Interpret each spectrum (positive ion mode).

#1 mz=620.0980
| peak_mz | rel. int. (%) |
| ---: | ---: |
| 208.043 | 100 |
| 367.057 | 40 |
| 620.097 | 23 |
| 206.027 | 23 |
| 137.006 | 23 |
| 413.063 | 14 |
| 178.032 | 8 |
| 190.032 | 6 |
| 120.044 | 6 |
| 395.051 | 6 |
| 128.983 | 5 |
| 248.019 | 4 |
Best ion formula, uncertain: C30H26N3O6S3+. Confidence 0.55. Elutes at 334 s.
Peak formulas, by exact mass: m/z 620.097 C30H26N3O6S3+ precursor; m/z 208.043 C10H10NO2S+; m/z 206.027 C10H8NO2S+; m/z 190.032 C10H8NOS+; m/z 178.032 C9H8NOS+; m/z 137.006 C7H5OS+; m/z 120.044 C7H6NO+

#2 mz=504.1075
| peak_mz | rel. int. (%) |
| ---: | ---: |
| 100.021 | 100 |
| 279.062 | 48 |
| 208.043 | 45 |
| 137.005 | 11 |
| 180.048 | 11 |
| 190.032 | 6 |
Ion C23H26N3O4S3+, likely [M+H]+ of C23H25N3O4S3; structure open. Confidence 0.80. Elutes at 327 s.
Peak formulas, by exact mass: m/z 279.062 C13H15N2OS2+; m/z 208.043 C10H10NO2S+; m/z 190.032 C10H8NOS+; m/z 180.048 C9H10NOS+; m/z 137.005 C7H5OS+; m/z 100.021 C4H6NS+

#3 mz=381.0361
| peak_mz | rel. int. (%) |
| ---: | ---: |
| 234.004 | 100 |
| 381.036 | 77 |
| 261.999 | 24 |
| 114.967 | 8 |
Best ion formula, uncertain: C19H13N2O3S2+. Confidence 0.67. Elutes at 322 s.
Peak formulas, by exact mass: m/z 381.036 C19H13N2O3S2+ precursor; m/z 261.999 C12H8NO2S2+; m/z 234.004 C11H8NOS2+; m/z 114.967 C4H3S2+

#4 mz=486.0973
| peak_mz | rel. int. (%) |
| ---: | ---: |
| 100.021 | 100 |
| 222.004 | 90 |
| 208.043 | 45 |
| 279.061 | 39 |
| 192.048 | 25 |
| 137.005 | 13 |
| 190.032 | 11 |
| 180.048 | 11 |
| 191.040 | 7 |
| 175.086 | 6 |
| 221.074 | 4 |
Best ion formula, uncertain: C23H24N3O3S3+. Confidence 0.64. Elutes at 333 s.
Peak formulas, by exact mass: m/z 279.061 C13H15N2OS2+; m/z 222.004 C10H8NOS2+; m/z 221.074 C11H13N2OS+; m/z 208.043 C10H10NO2S+; m/z 192.048 C10H10NOS+; m/z 190.032 C10H8NOS+; m/z 180.048 C9H10NOS+; m/z 175.086 C10H11N2O+; m/z 137.005 C7H5OS+; m/z 100.021 C4H6NS+

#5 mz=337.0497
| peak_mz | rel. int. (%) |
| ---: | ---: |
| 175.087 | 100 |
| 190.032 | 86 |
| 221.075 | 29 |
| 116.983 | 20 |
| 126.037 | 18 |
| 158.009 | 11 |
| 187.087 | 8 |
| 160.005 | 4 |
Candidate ion formulas, none certain: C14H13N2O6S+ 0.13. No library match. Elutes at 326 s.

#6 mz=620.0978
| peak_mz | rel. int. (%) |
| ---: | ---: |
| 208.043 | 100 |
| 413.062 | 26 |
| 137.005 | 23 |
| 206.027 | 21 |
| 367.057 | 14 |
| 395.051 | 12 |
Best ion formula, uncertain: C30H26N3O6S3+. Confidence 0.55. Elutes at 328 s.
Peak formulas, by exact mass: m/z 208.043 C10H10NO2S+; m/z 206.027 C10H8NO2S+; m/z 137.005 C7H5OS+

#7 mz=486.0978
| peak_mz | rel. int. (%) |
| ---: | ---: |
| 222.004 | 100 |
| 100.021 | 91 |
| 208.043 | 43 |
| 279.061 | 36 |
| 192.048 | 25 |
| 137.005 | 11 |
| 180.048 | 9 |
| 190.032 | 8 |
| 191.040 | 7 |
Best ion formula, uncertain: C23H24N3O3S3+. Confidence 0.64. Elutes at 339 s.
Peak formulas, by exact mass: m/z 279.061 C13H15N2OS2+; m/z 222.004 C10H8NOS2+; m/z 208.043 C10H10NO2S+; m/z 192.048 C10H10NOS+; m/z 190.032 C10H8NOS+; m/z 180.048 C9H10NOS+; m/z 137.005 C7H5OS+; m/z 100.021 C4H6NS+

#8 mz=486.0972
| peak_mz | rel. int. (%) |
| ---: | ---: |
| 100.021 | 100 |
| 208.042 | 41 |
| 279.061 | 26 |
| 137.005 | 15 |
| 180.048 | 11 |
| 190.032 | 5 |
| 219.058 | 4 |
Best ion formula, uncertain: C23H24N3O3S3+. Confidence 0.64. Elutes at 323 s.
Peak formulas, by exact mass: m/z 279.061 C13H15N2OS2+; m/z 219.058 C11H11N2OS+; m/z 208.042 C10H10NO2S+; m/z 190.032 C10H8NOS+; m/z 180.048 C9H10NOS+; m/z 137.005 C7H5OS+; m/z 100.021 C4H6NS+

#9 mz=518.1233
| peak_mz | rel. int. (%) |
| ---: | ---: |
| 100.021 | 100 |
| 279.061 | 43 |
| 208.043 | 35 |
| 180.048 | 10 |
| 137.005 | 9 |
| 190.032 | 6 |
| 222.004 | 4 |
Candidate ion formulas, none certain: C23H24N3O9S+ 0.18; C26H25NNaO7S+ 0.09. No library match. Elutes at 322 s.

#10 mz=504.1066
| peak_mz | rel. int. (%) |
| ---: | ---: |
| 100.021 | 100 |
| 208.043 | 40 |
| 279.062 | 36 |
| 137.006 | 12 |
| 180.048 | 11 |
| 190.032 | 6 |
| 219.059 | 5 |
Ion C23H26N3O4S3+, likely [M+H]+ of C23H25N3O4S3; structure open. Confidence 0.80. Elutes at 322 s.
Peak formulas, by exact mass: m/z 279.062 C13H15N2OS2+; m/z 219.059 C11H11N2OS+; m/z 208.043 C10H10NO2S+; m/z 190.032 C10H8NOS+; m/z 180.048 C9H10NOS+; m/z 137.006 C7H5OS+; m/z 100.021 C4H6NS+

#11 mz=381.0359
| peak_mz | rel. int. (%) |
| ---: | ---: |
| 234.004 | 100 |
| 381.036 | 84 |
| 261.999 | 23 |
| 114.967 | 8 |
Best ion formula, uncertain: C19H13N2O3S2+. Confidence 0.67. Elutes at 335 s.
Peak formulas, by exact mass: m/z 381.036 C19H13N2O3S2+ precursor; m/z 261.999 C12H8NO2S2+; m/z 234.004 C11H8NOS2+; m/z 114.967 C4H3S2+

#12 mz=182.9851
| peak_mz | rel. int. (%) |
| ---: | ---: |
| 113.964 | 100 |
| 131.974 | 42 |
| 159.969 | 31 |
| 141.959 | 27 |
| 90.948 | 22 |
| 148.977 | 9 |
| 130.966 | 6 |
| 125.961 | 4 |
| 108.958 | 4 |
Likely inorganic or metal-containing ion. Confidence 0.80. Elutes at 321 s.

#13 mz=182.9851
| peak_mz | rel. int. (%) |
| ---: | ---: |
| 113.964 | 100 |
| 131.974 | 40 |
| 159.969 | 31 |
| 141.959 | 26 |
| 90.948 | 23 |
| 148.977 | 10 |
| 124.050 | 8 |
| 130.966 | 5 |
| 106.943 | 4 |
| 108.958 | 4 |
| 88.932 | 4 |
Likely inorganic or metal-containing ion. Confidence 0.80. Elutes at 326 s.

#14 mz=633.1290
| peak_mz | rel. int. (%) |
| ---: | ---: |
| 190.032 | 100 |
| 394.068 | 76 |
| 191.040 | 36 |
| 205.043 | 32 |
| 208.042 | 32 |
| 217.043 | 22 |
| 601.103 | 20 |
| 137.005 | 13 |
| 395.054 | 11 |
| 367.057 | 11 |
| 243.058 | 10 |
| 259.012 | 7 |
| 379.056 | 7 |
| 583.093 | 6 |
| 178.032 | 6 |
Best ion formula, uncertain: C31H29N4O5S3+. Confidence 0.67. Elutes at 330 s.
Peak formulas, by exact mass: m/z 601.103 C30H25N4O4S3+ loss of CH4O; m/z 583.093 C30H23N4O3S3+ loss of CH6O2; m/z 208.042 C10H10NO2S+; m/z 205.043 C10H9N2OS+; m/z 191.040 C10H9NOS+•; m/z 190.032 C10H8NOS+; m/z 178.032 C9H8NOS+; m/z 137.005 C7H5OS+

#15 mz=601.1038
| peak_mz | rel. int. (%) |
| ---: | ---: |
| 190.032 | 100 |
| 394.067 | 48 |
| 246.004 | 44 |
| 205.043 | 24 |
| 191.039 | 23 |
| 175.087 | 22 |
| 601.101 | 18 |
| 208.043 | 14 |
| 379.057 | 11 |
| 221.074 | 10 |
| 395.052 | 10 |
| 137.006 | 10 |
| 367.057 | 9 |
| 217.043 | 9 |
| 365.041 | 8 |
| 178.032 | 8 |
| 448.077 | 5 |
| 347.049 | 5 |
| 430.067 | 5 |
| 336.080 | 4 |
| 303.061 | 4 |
Best ion formula, uncertain: C30H25N4O4S3+. Confidence 0.71. Elutes at 323 s.
Peak formulas, by exact mass: m/z 601.101 C30H25N4O4S3+ precursor; m/z 448.077 C23H18N3O3S2+; m/z 430.067 C23H16N3O2S2+; m/z 347.049 C19H11N2O3S+; m/z 336.080 C18H14N3O2S+; m/z 303.061 C15H15N2OS2+; m/z 246.004 C12H8NOS2+; m/z 221.074 C11H13N2OS+; m/z 208.043 C10H10NO2S+; m/z 205.043 C10H9N2OS+; m/z 191.039 C8H7N4S+; m/z 190.032 C10H8NOS+; m/z 178.032 C9H8NOS+; m/z 175.087 C10H11N2O+; m/z 137.006 C7H5OS+

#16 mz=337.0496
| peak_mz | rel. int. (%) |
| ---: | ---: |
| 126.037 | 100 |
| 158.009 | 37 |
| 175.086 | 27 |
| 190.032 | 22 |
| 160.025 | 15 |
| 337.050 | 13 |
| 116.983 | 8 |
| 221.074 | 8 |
Candidate ion formulas, none certain: C14H13N2O6S+ 0.48. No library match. Elutes at 340 s.

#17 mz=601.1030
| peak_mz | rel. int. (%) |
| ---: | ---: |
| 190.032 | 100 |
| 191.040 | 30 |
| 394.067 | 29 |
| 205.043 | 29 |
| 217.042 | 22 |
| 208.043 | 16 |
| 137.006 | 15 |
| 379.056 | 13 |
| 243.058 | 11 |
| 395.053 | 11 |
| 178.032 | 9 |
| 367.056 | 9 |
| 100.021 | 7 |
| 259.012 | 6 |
Best ion formula, uncertain: C30H25N4O4S3+. Confidence 0.71. Elutes at 333 s.
Peak formulas, by exact mass: m/z 208.043 C10H10NO2S+; m/z 205.043 C10H9N2OS+; m/z 191.040 C10H9NOS+•; m/z 190.032 C10H8NOS+; m/z 178.032 C9H8NOS+; m/z 137.006 C7H5OS+; m/z 100.021 C4H6NS+

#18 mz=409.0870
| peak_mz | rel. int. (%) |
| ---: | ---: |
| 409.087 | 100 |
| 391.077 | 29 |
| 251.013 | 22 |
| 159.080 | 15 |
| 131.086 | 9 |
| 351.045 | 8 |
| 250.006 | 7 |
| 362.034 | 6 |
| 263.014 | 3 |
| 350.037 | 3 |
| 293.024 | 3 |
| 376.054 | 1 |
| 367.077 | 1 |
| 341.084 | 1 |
Precursor loses H2O to 391.077. Small ions: 131.086 C10H11+. Formula: undetermined. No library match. Elutes at 325 s.

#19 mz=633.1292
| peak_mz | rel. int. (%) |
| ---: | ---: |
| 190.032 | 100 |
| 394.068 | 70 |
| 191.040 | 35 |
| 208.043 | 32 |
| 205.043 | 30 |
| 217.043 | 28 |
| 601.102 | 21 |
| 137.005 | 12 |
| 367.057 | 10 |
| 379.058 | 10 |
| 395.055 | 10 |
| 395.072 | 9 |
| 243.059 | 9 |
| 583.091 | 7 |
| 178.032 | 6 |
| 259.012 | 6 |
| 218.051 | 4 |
Best ion formula, uncertain: C31H29N4O5S3+. Confidence 0.67. Elutes at 341 s.
Peak formulas, by exact mass: m/z 601.102 C30H25N4O4S3+ loss of CH4O; m/z 583.091 C30H23N4O3S3+ loss of CH6O2; m/z 208.043 C10H10NO2S+; m/z 205.043 C10H9N2OS+; m/z 191.040 C10H9NOS+•; m/z 190.032 C10H8NOS+; m/z 178.032 C9H8NOS+; m/z 137.005 C7H5OS+

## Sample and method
Sample origin: Pseudomonas
Instrument: Q Exactive
Run details: fraction: 7
Title: Fractions Pseudomonas
Keywords: Bioactivity guided fractionation
MassIVE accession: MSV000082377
